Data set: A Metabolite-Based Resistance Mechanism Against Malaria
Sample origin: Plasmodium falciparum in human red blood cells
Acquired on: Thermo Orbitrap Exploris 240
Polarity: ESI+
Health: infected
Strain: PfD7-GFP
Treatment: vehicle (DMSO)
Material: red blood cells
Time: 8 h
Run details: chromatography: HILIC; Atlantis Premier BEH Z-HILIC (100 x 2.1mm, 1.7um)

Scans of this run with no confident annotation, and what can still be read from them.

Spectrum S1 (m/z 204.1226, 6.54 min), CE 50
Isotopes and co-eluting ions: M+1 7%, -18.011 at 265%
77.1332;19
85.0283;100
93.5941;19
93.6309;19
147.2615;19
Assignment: Ion formula C9H18NO4+; adduct and structure open. This scan alone may not settle the call. (p = 0.98).
Annotated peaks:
  85.0283: C4H5O2+

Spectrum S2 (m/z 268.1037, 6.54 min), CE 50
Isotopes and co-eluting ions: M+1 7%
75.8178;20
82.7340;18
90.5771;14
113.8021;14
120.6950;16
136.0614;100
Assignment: Ion formula C10H14N5O4+; adduct and structure open. This scan alone may not settle the call. (p = 0.94).
Possible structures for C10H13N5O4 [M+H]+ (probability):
  2-(hydroxymethyl)-5-(2-imino-1H-purin-9-yl)oxolane-3,4-diol, N=c1nc2c(c[nH]1)ncn2C1OC(CO)C(O)C1O, p=13%
  Adenosine, Nc1ncnc2c1ncn2C1OC(CO)C(O)C1O, p=4%
  2-(6-aminopurin-9-yl)oxane-3,4,5-triol, Nc1ncnc2c1ncn2C1OCC(O)C(O)C1O, p=4%
  other, p=79%
Annotated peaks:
  136.0614: C5H6N5+

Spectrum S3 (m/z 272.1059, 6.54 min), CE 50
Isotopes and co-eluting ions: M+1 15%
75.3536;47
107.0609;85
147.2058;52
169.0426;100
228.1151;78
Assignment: Ion formula C11H18N3O3S+; adduct and structure open. This scan alone may not settle the call. (p = 0.98).
Annotated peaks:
  169.0426: C7H9N2OS+
  107.0609: C6H7N2+
